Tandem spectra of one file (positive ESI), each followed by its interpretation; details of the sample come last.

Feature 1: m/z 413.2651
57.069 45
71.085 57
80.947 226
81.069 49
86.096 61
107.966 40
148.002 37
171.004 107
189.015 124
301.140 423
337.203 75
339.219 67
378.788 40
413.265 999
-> Small ions: 86.096 C5H12N+, 81.069 C6H9+, 71.085 C5H11+, 57.069 C4H9+. Eluted at 17.7 min.

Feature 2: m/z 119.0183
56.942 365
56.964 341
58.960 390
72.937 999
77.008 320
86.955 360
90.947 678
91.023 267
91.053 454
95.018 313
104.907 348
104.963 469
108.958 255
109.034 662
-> Reads as inorganic or metal-containing ion. Eluted at 17.6 min.

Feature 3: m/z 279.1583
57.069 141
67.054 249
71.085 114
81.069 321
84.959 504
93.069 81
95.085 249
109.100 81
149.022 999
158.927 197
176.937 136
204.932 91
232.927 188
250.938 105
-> Likely formula C16H22O4 ([M+H]+, ion C16H23O4+). Class: Benzene and substituted derivatives. Eluted at 17.7 min.
Assigned peaks: 57.069 = C4H9+; 67.054 = C5H7+; 71.085 = C5H11+; 81.069 = C6H9+; 93.069 = C7H9+; 95.085 = C7H11+; 109.100 = C8H13+; 149.022 = C8H5O3+
Candidates for C16H22O4 [M+H]+, with the chance of each: Dibutyl phthalate, CCCCOC(=O)c1ccccc1C(=O)OCCCC 0.08; Diisobutyl phthalate, CC(C)COC(=O)c1ccccc1C(=O)OCC(C)C 0.04; Octyl hydrogen phthalate, CCCCCCCCOC(=O)c1ccccc1C(=O)O 0.03; none of these 0.85

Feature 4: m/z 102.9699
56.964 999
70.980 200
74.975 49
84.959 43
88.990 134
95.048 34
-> Likely calcium adduct ion: CaCH3O3+. Eluted at 17.7 min.

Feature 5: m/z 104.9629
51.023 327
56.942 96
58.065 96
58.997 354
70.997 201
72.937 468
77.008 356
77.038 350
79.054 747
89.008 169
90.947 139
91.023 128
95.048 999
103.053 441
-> Mass differences fit CH4O to 72.937. Eluted at 17.7 min.

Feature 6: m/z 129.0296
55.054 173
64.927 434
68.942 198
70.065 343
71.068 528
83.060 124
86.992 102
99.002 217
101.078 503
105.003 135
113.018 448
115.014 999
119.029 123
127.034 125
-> Likely magnesium adduct ion: MgC6H5N2+. Eluted at 17.6 min.

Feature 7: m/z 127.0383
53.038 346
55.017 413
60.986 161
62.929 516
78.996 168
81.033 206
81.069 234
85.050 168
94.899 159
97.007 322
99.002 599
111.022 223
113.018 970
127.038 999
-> Ion formula probably C6H7O3+. Some main peaks are unassigned, so the spectrum may be mixed. Eluted at 17.6 min.

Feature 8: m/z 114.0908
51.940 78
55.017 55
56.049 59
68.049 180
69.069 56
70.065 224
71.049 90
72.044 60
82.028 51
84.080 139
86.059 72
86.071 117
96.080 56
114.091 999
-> Likely formula C6H11NO ([M+H]+, ion C6H12NO+). Eluted at 17.6 min.
Assigned peaks: 55.017 = C3H3O+ loss of C3H9N; 56.049 = C3H6N+ loss of C3H6O; 68.049 = C4H6N+ loss of C2H6O; 69.069 = C5H9+ loss of CH3NO; 70.065 = C4H8N+ loss of C2H4O; 71.049 = C4H7O+ loss of C2H5N; 72.044 = C3H6NO+ loss of C3H6; 84.080 = C5H10N+ loss of CH2O; 86.059 = C4H8NO+ loss of C2H4; 96.080 = C6H10N+ loss of H2O; 114.091 = C6H12NO+ precursor
Candidates for C6H11NO [M+H]+, with the chance of each: Caprolactam, OC1=NCCCCC1 0.16; 2-imino-4-methylpentanal, CC(C)CC(=N)C=O 0.05; 2-iminohexanal, CCCCC(=N)C=O 0.05; none of these 0.74

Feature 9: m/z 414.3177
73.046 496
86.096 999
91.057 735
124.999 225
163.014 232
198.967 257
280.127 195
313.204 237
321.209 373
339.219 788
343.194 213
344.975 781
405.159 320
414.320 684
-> Small ions: 86.096 C5H12N+. Eluted at 17.6 min.

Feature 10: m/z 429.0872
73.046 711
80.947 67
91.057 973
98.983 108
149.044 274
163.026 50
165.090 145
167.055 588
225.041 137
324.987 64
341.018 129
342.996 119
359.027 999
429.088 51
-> Reads as siloxane background ion. Eluted at 17.6 min.

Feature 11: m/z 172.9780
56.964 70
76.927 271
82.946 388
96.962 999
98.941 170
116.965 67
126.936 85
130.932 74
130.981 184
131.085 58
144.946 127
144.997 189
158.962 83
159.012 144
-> Reads as inorganic or metal-containing ion. Eluted at 17.6 min.

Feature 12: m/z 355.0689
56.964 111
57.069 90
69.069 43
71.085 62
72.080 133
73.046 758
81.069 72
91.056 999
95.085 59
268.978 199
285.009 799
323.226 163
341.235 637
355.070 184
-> Reads as metal adduct ion. Eluted at 17.6 min.

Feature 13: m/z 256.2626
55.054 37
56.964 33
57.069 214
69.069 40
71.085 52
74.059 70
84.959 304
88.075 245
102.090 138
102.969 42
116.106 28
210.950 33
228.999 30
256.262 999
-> Composition C16H34NO+; not identified further. Class: Fatty Acyls. Eluted at 17.6 min.
Assigned peaks: 55.054 = C4H7+; 57.069 = C4H9+; 69.069 = C5H9+; 71.085 = C5H11+; 74.059 = C3H8NO+; 88.075 = C4H10NO+; 102.090 = C5H12NO+; 116.106 = C6H14NO+; 256.262 = C16H34NO+ precursor

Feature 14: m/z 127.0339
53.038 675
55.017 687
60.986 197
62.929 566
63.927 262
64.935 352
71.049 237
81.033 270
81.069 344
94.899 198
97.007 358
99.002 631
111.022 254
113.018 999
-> Mass differences fit C2H4 to 99.002. Small ions: 53.038 C4H5+. Eluted at 17.5 min.

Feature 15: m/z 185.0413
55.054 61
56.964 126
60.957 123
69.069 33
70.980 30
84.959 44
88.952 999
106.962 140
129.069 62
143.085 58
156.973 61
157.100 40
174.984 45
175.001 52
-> Ion formula probably C6H10NaO5+. The call may need more than this one scan. Some main peaks are unassigned, so the spectrum may be mixed. Eluted at 17.6 min.

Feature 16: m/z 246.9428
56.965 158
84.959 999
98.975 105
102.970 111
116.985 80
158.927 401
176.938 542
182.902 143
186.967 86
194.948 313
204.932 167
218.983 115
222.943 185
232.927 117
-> Reads as inorganic or metal-containing ion. Eluted at 17.5 min.

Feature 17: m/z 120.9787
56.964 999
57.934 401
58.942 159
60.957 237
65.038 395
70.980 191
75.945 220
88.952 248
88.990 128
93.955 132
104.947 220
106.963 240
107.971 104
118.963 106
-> Reads as inorganic or metal-containing ion. Eluted at 17.7 min.

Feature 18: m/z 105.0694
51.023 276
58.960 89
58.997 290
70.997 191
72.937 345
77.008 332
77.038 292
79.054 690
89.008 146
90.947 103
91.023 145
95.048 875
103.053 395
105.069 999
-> Ion formula probably C8H9+. Eluted at 17.7 min.

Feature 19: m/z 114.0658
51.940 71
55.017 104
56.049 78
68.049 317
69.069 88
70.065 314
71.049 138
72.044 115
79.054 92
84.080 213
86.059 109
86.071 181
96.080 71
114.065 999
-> Likely formula C4H7N3O ([M+H]+, ion C4H8N3O+). Eluted at 17.7 min.

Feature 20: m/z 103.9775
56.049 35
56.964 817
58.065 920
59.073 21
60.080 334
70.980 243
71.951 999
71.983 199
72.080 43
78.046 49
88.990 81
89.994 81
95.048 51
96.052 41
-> Reads as inorganic or metal-containing ion. This scan alone may not settle the call. Eluted at 17.6 min.

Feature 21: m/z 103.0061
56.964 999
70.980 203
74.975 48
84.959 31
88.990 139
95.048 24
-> Reads as inorganic or metal-containing ion. Eluted at 17.6 min.

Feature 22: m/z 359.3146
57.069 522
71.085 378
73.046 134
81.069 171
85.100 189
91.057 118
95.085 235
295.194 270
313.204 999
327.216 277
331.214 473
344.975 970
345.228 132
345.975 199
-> Composition C21H43O4+; not identified further. Some main peaks are unassigned, so the spectrum may be mixed. Eluted at 17.6 min.

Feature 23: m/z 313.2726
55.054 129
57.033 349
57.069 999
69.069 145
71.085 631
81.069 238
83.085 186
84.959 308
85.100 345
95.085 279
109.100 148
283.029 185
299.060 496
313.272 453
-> Tentatively the lipid MG 16:0 (C19H38O4, [M+H-H2O]+). Eluted at 17.6 min.
Assigned peaks: 55.054 = C4H7+; 57.033 = C3H5O+; 57.069 = C4H9+; 69.069 = C5H9+; 71.085 = C5H11+; 81.069 = C6H9+; 83.085 = C6H11+; 85.100 = C6H13+; 95.085 = C7H11+; 109.100 = C8H13+; 313.272 = C19H37O3+ precursor

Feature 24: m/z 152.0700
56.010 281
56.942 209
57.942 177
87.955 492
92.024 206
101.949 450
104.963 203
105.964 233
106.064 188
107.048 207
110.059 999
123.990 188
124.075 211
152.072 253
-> Mass differences fit CO to 124.075, C2H2O to 110.059, CH3NO to 107.048, CH2O2 to 106.064. Small ions: 124.075 C7H10NO+, 110.059 C6H8NO+, 107.048 C7H7O+, 106.064 C7H8N+. Eluted at 17.7 min.

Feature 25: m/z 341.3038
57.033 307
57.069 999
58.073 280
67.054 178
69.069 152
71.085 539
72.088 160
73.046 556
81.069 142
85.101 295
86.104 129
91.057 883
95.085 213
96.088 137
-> Likely the lipid MG 18:0 (C21H42O4, [M+H-H2O]+). This scan alone may not settle the call. Eluted at 17.7 min.
Assigned peaks: 57.033 = C3H5O+; 57.069 = C4H9+; 67.054 = C5H7+; 69.069 = C5H9+; 71.085 = C5H11+; 81.069 = C6H9+; 85.101 = C6H13+; 95.085 = C7H11+

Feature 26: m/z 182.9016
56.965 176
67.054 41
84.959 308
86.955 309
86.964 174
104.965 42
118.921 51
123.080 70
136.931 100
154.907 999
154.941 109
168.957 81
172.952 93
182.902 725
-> Reads as inorganic or metal-containing ion. Eluted at 17.6 min.

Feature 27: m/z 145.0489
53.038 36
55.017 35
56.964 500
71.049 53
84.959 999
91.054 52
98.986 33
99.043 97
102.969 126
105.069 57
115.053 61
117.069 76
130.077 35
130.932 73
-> Composition C6H9O4+; not identified further. Some main peaks are unassigned, so the spectrum may be mixed. Eluted at 17.6 min.

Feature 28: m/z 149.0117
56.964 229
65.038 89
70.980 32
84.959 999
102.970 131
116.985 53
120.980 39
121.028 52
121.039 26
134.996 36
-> Likely calcium adduct ion: CaC3H9O4+. This scan alone may not settle the call. Eluted at 17.7 min.

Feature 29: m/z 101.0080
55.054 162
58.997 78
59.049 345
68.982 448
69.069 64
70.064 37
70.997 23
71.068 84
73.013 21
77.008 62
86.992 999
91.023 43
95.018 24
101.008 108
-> Likely magnesium adduct ion: MgC2H5O3+. Eluted at 17.7 min.

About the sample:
Species: Homo sapiens
MS platform: Orbitrap Fusion Lumos
Sample: group: suite 3 material B; method: C18 HSS T3, positive mode; extract: cold ethanol protein precipitation; material: plasma (NIST RM 8231 suite)
Study: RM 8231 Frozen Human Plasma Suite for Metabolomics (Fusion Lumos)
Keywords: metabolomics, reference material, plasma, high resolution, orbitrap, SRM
